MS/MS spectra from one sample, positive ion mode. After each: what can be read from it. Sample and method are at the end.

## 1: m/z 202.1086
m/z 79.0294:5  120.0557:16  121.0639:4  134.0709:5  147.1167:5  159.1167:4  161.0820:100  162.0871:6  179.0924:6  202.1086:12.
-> Small ions: 161.0820 C8H9N4+, 120.0557 C6H6N3+, 79.0294 C4H3N2+. RT 607 s.

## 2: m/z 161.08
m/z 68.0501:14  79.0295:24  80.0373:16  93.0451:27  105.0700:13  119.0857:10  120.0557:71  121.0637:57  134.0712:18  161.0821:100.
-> Small ions: 93.0451 C5H5N2+, 79.0295 C4H3N2+. RT 608 s.

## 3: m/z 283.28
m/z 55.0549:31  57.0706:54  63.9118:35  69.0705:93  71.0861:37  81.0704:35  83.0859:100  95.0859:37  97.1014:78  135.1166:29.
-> Small ions: 83.0859 C6H11+, 81.0704 C6H9+, 71.0861 C5H11+, 69.0705 C5H9+. RT 609 s.

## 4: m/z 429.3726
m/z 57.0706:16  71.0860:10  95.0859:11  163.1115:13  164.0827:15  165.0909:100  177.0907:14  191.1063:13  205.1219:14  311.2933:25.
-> Small ions: 163.1115 C11H15O+, 95.0859 C7H11+, 71.0860 C5H11+. RT 613 s.

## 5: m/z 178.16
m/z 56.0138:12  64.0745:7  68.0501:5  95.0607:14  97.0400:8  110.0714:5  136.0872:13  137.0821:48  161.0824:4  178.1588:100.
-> Not annotated. RT 614 s.

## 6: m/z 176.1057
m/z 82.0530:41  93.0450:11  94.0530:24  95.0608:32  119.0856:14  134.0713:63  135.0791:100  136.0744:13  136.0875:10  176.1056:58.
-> Small ions: 136.0875 C7H10N3+, 134.0713 C7H8N3+, 119.0856 C9H11+. RT 615 s.

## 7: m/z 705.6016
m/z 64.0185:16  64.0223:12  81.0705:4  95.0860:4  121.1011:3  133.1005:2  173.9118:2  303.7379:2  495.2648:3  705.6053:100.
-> Small ions: 95.0860 C7H11+, 64.0185 C4H2N+. RT 616 s.

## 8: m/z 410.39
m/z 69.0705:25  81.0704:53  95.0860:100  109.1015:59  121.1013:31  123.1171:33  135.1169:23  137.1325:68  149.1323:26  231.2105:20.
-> Small ions: 149.1323 C11H17+, 137.1325 C10H17+, 123.1171 C9H15+, 109.1015 C8H13+, 95.0860 C7H11+, 81.0704 C6H9+. RT 616 s.

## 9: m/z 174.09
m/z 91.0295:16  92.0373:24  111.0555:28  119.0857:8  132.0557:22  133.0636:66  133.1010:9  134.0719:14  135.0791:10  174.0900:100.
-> Small ions: 132.0557 C7H6N3+, 119.0857 C9H11+. RT 617 s.

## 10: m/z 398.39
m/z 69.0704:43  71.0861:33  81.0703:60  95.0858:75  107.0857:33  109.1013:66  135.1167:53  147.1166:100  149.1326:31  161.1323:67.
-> Small ions: 161.1323 C12H17+, 149.1326 C11H17+, 109.1013 C8H13+, 107.0857 C8H11+, 95.0858 C7H11+, 81.0703 C6H9+, 71.0861 C5H11+, 69.0704 C5H9+. RT 620 s.

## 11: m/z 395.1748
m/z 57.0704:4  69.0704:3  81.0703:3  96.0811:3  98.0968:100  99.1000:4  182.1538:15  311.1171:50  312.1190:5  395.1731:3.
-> Small ions: 98.0968 C6H12N+. RT 621 s.

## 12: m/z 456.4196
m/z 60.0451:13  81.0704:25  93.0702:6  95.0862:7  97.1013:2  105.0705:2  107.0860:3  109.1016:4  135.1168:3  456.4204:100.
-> Small ions: 109.1016 C8H13+, 107.0860 C8H11+, 105.0705 C8H9+, 97.1013 C7H13+, 93.0702 C7H9+, 81.0704 C6H9+. RT 621 s.

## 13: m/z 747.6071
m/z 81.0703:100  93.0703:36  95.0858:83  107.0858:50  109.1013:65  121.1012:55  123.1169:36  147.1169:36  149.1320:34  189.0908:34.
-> Small ions: 123.1169 C9H15+, 109.1013 C8H13+, 107.0858 C8H11+, 95.0858 C7H11+, 93.0703 C7H9+, 81.0703 C6H9+. RT 622 s.

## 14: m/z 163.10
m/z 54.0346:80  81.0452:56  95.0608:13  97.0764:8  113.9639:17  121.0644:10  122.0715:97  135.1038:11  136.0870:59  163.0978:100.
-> Small ions: 122.0715 C6H8N3+, 121.0644 C8H9O+, 95.0608 C5H7N2+, 81.0452 C4H5N2+. RT 627 s.

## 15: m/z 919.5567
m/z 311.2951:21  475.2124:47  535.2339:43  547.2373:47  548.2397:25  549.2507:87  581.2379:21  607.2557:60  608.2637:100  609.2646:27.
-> No annotation. RT 632 s.

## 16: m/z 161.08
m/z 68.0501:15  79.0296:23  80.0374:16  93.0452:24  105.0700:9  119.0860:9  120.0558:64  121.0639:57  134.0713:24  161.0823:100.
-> Small ions: 93.0452 C5H5N2+, 79.0296 C4H3N2+. RT 633 s.

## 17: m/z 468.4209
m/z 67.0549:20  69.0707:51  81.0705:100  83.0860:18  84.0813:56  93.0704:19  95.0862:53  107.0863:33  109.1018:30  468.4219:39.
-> Small ions: 109.1018 C8H13+, 93.0704 C7H9+, 84.0813 C5H10N+, 83.0860 C6H11+. RT 634 s.

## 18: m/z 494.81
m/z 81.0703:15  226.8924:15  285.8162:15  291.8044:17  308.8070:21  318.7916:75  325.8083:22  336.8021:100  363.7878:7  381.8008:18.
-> Likely inorganic or metal-containing ion. Estimated probability 0.80. RT 634 s.

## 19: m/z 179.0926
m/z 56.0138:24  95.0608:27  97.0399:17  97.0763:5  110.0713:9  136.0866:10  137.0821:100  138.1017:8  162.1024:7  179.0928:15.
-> Small ions: 137.0821 C6H9N4+, 136.0866 C7H10N3+, 110.0713 C5H8N3+, 97.0763 C5H9N2+, 97.0399 C4H5N2O+, 95.0608 C5H7N2+. RT 635 s.

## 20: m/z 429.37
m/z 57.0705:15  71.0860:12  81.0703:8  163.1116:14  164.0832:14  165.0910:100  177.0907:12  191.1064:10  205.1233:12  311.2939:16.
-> Small ions: 163.1116 C11H15O+, 81.0703 C6H9+, 71.0860 C5H11+. RT 635 s.

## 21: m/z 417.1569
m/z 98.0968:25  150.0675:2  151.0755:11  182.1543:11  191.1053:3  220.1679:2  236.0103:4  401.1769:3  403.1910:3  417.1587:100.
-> Small ions: 151.0755 C9H11O2+, 98.0968 C6H12N+. RT 636 s.

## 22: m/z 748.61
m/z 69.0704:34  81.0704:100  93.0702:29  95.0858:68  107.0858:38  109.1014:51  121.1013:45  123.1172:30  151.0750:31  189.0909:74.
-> Small ions: 123.1172 C9H15+, 109.1014 C8H13+, 107.0858 C8H11+, 95.0858 C7H11+, 93.0702 C7H9+, 81.0704 C6H9+, 69.0704 C5H9+. RT 637 s.

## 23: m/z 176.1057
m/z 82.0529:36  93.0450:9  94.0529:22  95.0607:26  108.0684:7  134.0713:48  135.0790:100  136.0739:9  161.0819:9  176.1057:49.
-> Small ions: 161.0819 C8H9N4+, 134.0713 C7H8N3+. RT 638 s.

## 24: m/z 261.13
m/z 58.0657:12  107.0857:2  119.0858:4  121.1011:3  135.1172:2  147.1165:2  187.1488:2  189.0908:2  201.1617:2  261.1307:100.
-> Small ions: 119.0858 C9H11+, 107.0857 C8H11+, 58.0657 C3H8N+. RT 643 s.

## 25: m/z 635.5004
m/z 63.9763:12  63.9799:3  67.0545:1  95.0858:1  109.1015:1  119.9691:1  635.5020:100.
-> Likely inorganic or metal-containing ion. Estimated probability 0.65. RT 645 s.

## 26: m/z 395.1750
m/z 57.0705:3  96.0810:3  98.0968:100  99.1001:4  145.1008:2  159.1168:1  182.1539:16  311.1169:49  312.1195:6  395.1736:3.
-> Small ions: 98.0968 C6H12N+. RT 645 s.

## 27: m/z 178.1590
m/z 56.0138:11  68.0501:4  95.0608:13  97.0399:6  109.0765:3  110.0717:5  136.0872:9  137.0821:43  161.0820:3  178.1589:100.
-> Small ions: 68.0501 C4H6N+. RT 645 s.

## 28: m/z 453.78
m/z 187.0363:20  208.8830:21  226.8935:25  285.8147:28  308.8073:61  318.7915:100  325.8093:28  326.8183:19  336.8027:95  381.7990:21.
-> Likely inorganic or metal-containing ion. Estimated probability 0.80. RT 646 s.

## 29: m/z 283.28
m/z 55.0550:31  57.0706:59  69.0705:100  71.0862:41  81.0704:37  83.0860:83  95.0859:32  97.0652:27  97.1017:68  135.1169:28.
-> Small ions: 83.0860 C6H11+, 81.0704 C6H9+. RT 646 s.

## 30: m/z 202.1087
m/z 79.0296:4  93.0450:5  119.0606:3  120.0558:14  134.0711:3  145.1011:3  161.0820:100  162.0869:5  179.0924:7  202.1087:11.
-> Small ions: 161.0820 C8H9N4+, 120.0558 C6H6N3+, 93.0450 C5H5N2+. RT 647 s.

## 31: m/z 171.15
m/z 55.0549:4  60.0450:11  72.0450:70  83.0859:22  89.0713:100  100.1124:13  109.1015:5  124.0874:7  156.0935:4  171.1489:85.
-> Small ions: 100.1124 C6H14N+, 89.0713 C3H9N2O+, 83.0859 C6H11+, 72.0450 C3H6NO+. RT 654 s.

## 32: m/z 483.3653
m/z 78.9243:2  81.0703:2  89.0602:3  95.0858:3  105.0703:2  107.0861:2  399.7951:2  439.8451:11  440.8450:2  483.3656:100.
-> Small ions: 107.0861 C8H11+, 105.0703 C8H9+, 95.0858 C7H11+, 89.0602 C4H9O2+, 81.0703 C6H9+. RT 656 s.

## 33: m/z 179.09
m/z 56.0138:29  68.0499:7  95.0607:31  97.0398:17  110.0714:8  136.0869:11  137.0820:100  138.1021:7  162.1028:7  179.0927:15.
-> Small ions: 137.0820 C6H9N4+, 110.0714 C5H8N3+, 97.0398 C4H5N2O+, 95.0607 C5H7N2+, 68.0499 C4H6N+. RT 656 s.

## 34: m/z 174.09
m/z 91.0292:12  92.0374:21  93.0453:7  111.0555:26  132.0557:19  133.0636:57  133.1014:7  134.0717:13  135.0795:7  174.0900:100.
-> Small ions: 134.0717 C7H8N3+, 132.0557 C7H6N3+. RT 658 s.

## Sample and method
Species: Euphorbiaceae
Acquired on: Q-Exactive Plus
Preparation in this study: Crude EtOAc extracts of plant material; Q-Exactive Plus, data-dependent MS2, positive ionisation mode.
Extract: ethyl acetate
Material: plant crude extract
Setting: New Caledonia
Method: Q-Exactive Plus, ddMS2, positive mode
Title: New Caledonian Euphorbiaceae part1
Accession: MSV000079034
